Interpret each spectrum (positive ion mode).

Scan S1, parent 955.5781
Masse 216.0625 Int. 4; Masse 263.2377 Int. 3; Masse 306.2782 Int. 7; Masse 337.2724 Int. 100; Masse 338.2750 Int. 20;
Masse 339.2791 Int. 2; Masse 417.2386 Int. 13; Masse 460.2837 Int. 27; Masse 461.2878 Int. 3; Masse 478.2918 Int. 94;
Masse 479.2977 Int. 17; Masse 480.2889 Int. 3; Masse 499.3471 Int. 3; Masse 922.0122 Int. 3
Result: Ion formula probably C46H89N2O14P2+. Confidence 0.82. Retention time: 6.3 min.
Peak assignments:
- 216.0625: C5H15NO6P+
- 306.2782: C20H36NO+
- 337.2724: C21H37O3+
- 478.2918: C23H45NO7P+

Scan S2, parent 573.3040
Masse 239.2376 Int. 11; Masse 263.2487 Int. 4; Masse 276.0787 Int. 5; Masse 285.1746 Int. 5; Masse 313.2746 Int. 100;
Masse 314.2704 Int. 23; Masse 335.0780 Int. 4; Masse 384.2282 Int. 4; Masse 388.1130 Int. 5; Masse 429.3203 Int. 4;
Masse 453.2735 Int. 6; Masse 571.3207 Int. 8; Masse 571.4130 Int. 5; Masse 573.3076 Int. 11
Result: A weak lead: LPI 16:0, C25H49O12P, [M+H]+. This scan alone may not settle the call. Confidence 0.69. Retention time: 6.3 min.
Peak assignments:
- 239.2376: C16H31O+
- 313.2746: C19H37O3+
- 429.3203: C24H45O6+ loss of CH5O6P
- 573.3076: C25H50O12P+ (precursor)

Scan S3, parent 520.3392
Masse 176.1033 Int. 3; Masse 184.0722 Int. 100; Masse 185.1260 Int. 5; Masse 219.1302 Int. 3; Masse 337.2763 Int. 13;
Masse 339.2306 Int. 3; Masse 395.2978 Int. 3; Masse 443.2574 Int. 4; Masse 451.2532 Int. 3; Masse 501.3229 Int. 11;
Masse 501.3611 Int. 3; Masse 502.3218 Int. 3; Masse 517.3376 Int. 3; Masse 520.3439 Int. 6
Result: A weak lead: LPC 18:2, C26H50NO7P, [M+H]+. Confidence 0.57. Retention time: 6.4 min.
Peak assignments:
- 184.0722: C5H15NO4P+
- 337.2763: C24H35N+•
- 501.3229: C26H48NO6P+•
- 520.3439: C26H51NO7P+ (precursor)

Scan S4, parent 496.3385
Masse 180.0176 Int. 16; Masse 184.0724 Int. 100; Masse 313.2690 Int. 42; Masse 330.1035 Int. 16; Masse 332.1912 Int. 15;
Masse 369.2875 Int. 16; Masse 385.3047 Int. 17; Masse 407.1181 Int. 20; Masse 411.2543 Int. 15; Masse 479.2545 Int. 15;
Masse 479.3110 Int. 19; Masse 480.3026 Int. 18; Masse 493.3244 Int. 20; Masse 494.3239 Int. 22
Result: Ion formula probably C24H51NO7P+. Retention time: 6.4 min.

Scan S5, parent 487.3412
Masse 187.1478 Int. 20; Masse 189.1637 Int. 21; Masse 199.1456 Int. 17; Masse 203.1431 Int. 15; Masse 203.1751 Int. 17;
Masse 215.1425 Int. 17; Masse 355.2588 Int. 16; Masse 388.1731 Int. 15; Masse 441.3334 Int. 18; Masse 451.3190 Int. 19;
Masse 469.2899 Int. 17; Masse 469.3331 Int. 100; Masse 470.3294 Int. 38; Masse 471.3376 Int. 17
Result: The ion is C30H47O5+. Retention time: 6.4 min.

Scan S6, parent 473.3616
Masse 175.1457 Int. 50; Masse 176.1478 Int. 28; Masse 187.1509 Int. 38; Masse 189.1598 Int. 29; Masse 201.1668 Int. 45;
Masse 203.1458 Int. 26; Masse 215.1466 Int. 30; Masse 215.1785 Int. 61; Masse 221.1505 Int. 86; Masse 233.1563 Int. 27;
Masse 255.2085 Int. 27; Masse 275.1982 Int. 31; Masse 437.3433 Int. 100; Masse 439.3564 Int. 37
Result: The ion is C30H49O4+. Much of the strong signal is not assigned to this ion. Retention time: 6.5 min.

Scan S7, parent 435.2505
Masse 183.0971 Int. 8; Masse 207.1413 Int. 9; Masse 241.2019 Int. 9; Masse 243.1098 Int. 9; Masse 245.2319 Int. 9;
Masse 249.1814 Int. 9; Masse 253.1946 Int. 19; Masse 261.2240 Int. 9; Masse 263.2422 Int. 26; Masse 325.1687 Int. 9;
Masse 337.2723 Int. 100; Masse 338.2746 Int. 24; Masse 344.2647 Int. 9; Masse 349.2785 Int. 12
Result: Likely the lipid LPA 18:2 (C21H39O7P, [M+H]+). Confidence 0.74. Retention time: 6.6 min.
Peak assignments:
- 253.1946: C19H25+ loss of C2H15O7P
- 337.2723: C21H37O3+ loss of H3PO4

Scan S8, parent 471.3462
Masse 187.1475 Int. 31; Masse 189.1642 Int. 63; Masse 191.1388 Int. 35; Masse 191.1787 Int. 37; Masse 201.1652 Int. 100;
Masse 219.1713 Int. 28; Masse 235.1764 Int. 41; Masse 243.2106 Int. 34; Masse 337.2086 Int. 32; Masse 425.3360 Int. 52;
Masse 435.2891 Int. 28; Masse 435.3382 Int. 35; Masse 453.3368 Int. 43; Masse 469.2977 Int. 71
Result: The ion is C30H47O4+. Much of the strong signal is not assigned to this ion. Retention time: 6.6 min.

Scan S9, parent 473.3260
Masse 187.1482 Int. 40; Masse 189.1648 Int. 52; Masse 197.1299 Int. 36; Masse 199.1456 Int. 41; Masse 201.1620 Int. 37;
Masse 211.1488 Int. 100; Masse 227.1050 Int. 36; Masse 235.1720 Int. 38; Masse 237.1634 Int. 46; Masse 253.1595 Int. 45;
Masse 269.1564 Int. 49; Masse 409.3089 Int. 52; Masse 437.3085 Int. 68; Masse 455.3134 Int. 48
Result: The ion is C29H45O5+. Retention time: 6.6 min.

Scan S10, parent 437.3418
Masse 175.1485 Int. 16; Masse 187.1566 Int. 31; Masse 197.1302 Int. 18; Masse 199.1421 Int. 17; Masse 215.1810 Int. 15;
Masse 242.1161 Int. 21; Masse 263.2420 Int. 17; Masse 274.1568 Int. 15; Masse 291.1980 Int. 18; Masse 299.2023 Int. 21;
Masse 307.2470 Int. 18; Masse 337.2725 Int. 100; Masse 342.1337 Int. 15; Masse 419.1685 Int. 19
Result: Ion formula probably C30H45O2+. This scan alone may not settle the call. Much of the strong signal is not assigned to this ion. Retention time: 6.7 min.

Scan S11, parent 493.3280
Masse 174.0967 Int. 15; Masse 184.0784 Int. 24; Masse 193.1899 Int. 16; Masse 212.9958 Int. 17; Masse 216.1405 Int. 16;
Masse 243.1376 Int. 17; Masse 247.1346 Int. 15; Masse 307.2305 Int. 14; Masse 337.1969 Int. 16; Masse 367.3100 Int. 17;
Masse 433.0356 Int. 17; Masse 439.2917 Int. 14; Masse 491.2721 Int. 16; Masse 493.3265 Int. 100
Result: Ion formula probably C30H46NaO4+. This scan alone may not settle the call. Retention time: 6.7 min.

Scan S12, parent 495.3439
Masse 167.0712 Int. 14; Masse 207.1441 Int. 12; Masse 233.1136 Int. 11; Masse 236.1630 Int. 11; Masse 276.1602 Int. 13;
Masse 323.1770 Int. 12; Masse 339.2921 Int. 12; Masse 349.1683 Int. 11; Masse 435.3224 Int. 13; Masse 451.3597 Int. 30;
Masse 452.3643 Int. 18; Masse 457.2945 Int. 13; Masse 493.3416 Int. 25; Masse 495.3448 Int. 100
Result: Ion formula probably C30H48NaO4+. Retention time: 6.7 min.

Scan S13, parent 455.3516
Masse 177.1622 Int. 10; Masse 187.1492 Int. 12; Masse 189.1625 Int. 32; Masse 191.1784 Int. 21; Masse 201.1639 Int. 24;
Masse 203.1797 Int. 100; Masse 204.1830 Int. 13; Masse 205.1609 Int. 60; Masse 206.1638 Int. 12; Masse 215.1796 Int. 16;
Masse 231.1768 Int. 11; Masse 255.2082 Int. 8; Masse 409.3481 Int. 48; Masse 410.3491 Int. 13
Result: The ion is C30H47O3+. This scan alone may not settle the call. Confidence 0.96. Retention time: 6.7 min.
Peak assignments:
- 191.1784: C14H23+
- 201.1639: C15H21+
- 203.1797: C15H23+
- 215.1796: C16H23+
- 409.3481: C29H45O+ loss of CH2O2
Ranked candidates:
- 0.08 Hederagenin, CC1(C)CCC2(C(=O)O)CCC3(C)C(=CCC4C5(C)CCC(O)C(C)(CO)C5CCC43C)C2C1 as [M+H-H2O]+
- 0.04 oleanonic acid, CC1(C)CCC2(C(=O)O)CCC3(C)C(=CCC4C5(C)CCC(=O)C(C)(C)C5CCC43C)C2C1 as [M+H]+
- 0.03 Corosolic acid, CC1CCC2(C(=O)O)CCC3(C)C(=CCC4C5(C)CC(O)C(O)C(C)(C)C5CCC43C)C2C1C as [M+H-H2O]+
- 0.85 something else

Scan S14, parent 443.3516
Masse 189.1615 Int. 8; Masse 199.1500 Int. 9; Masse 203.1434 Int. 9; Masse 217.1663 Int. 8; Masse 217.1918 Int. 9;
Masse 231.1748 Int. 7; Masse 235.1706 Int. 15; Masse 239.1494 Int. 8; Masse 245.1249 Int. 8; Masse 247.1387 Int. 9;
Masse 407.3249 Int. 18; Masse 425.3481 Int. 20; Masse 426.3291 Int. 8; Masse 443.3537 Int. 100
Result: Ion formula probably C29H47O3+. Retention time: 6.8 min.

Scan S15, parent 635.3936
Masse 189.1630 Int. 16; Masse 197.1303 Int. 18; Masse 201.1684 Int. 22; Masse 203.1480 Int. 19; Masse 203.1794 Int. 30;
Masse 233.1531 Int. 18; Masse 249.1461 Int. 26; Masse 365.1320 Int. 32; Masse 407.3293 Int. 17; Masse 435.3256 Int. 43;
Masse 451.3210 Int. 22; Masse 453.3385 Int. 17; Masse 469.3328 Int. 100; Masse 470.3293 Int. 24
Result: The ion is C39H55O7+. Retention time: 6.8 min.

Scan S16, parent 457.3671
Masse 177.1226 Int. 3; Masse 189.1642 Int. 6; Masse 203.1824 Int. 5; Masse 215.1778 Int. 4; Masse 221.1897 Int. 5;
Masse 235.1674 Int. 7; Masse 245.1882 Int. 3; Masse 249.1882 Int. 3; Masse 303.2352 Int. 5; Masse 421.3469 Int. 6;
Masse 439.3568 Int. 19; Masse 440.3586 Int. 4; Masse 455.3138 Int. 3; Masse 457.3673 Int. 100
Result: The ion is C30H49O3+. Retention time: 6.8 min.

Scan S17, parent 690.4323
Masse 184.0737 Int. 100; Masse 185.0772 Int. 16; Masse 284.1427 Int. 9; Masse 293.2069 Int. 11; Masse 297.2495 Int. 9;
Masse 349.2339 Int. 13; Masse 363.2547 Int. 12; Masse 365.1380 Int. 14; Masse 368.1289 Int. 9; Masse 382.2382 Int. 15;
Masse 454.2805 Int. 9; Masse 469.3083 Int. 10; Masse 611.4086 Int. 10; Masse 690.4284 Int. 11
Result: A weak lead: PS 29:2, C35H64NO10P, [M+H]+. This scan alone may not settle the call. Confidence 0.69. Retention time: 6.9 min.
Peak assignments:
- 184.0737: C5H15NO4P+
- 284.1427: C21H18N+
- 365.1380: C22H21O5+
- 454.2805: C24H40NO7+
- 469.3083: C26H46O5P+
- 611.4086: C34H60O7P+ loss of CH5NO3
- 690.4284: C35H65NO10P+ (precursor)

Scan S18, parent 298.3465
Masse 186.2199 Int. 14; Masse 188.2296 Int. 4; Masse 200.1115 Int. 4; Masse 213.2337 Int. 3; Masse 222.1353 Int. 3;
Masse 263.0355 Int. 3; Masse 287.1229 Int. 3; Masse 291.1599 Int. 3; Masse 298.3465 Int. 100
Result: Ion formula probably C20H44N+. Retention time: 6.9 min.

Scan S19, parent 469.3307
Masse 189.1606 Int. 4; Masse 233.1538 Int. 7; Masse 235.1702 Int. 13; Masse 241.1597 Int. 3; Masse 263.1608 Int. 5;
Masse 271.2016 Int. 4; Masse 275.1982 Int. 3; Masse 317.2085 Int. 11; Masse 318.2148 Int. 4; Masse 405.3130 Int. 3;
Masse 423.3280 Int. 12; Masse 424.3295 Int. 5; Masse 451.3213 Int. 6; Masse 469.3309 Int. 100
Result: The ion is C30H45O4+. Retention time: 7.0 min.

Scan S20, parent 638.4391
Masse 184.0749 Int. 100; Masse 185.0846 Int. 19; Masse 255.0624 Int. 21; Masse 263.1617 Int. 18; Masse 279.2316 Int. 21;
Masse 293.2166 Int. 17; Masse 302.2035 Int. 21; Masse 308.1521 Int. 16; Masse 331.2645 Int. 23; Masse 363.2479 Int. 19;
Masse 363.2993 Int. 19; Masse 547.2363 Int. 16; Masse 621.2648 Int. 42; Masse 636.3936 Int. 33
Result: Ion formula probably C32H65NO9P+. This scan alone may not settle the call. Retention time: 7.1 min.

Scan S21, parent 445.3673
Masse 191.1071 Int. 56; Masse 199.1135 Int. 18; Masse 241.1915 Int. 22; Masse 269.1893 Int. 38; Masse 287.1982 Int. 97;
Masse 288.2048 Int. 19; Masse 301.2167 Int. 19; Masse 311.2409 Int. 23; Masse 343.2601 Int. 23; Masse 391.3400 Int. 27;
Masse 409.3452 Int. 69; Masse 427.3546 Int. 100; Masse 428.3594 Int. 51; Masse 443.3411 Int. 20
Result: Ion formula probably C29H49O3+. This scan alone may not settle the call. Retention time: 7.2 min.

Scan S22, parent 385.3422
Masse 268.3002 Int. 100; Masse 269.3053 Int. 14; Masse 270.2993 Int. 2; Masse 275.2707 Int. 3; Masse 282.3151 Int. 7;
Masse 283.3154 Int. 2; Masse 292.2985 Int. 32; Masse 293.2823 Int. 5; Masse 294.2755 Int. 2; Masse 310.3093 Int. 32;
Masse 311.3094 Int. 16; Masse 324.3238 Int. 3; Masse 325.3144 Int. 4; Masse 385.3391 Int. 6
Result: Ion formula probably C22H45N2O3+. This scan alone may not settle the call. Confidence 0.80. Retention time: 7.2 min.
Peak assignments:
- 268.3002: C18H38N+ loss of C4H7NO3
- 282.3151: C19H40N+ loss of C3H5NO3
- 292.2985: C20H38N+ loss of C2H7NO3
- 293.2823: C20H37O+ loss of C2H8N2O2
- 310.3093: C20H40NO+ loss of C2H5NO2
- 385.3391: C22H45N2O3+ (precursor)

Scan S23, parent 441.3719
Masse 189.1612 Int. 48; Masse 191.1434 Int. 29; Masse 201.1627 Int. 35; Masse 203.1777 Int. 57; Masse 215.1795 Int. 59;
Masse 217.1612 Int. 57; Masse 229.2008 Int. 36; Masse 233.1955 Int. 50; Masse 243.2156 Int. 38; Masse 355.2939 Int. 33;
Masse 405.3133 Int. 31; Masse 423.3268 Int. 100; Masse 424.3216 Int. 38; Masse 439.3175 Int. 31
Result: Ion formula probably C30H49O2+. Much of the strong signal is not assigned to this ion. Retention time: 7.2 min.

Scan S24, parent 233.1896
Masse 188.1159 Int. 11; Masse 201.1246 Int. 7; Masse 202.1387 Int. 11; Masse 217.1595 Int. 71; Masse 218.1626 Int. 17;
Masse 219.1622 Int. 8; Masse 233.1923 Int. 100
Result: Ranked ion formulas (unconfirmed): C16H25O+ (score 0.34, explains 34%). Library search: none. Retention time: 7.2 min.

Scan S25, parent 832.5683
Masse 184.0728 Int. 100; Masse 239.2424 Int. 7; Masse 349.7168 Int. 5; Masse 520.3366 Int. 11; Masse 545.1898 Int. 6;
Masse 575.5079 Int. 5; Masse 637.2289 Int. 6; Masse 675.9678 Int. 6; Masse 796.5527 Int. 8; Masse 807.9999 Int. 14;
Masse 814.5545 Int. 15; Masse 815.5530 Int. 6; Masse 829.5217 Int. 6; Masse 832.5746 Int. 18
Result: C44H83NO11P+; most likely C44H82NO11P as [M+H]+. No structure assigned. Class: Glycerophospholipids. Confidence 0.72. Retention time: 7.3 min.
Peak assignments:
- 184.0728: C5H15NO4P+
- 520.3366: C30H48O7+•
- 814.5545: C44H81NO10P+ loss of H2O
- 832.5746: C44H83NO11P+ (precursor)
Ranked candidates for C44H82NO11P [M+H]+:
- 0.15 p-isopgf2-pc, CCCCCCCCCCCCCCCC(=O)OCC(COP(=O)([O-])OCC[N+](C)(C)C)OC(=O)CCCC=CCC1C(O)CC(O)C1C=CC(O)CCCCC
- 0.85 something else

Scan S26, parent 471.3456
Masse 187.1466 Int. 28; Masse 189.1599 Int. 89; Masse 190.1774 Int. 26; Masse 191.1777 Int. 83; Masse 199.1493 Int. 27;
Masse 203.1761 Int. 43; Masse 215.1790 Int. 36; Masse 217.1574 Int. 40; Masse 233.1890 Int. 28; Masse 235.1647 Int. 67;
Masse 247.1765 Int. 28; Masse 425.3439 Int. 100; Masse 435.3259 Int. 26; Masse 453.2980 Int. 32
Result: The ion is C30H47O4+. Retention time: 7.3 min.

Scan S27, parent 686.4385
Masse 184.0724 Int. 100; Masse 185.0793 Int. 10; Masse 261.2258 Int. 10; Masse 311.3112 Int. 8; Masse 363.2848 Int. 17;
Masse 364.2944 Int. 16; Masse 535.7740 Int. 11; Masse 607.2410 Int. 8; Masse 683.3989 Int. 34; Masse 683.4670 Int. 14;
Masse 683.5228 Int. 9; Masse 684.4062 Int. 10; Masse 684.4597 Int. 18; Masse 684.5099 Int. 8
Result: A weak lead: PS O-30:4, C36H64NO9P, [M+H]+. Retention time: 7.3 min.

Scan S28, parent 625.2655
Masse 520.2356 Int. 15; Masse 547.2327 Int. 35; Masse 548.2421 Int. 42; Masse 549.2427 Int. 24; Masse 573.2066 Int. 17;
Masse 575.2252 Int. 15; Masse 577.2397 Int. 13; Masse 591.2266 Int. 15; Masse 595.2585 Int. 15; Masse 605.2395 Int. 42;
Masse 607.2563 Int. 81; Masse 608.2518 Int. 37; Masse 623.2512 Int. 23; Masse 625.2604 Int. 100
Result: Precursor loses H2O to 607.2563. No confident formula. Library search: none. Retention time: 7.3 min.

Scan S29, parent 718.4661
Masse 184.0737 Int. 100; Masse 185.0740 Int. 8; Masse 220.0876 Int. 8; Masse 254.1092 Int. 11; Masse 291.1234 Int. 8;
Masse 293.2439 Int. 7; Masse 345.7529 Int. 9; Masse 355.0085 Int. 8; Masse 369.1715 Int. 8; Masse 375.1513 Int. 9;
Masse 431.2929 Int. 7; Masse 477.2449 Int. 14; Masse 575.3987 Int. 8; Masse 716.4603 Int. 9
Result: A weak lead: PS 31:2, C37H68NO10P, [M+H]+. Confidence 0.57. Retention time: 7.3 min.
Peak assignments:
- 184.0737: C5H15NO4P+
- 291.1234: C16H19O5+
- 431.2929: C23H44O5P+

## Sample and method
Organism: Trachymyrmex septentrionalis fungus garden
MS platform: maXis
Study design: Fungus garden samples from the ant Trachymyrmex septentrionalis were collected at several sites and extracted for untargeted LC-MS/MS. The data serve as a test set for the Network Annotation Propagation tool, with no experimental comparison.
This injection: extract: dichloromethane/methanol; method: C18 reversed phase, ESI, maXis Q-TOF; material: fungus garden
Project: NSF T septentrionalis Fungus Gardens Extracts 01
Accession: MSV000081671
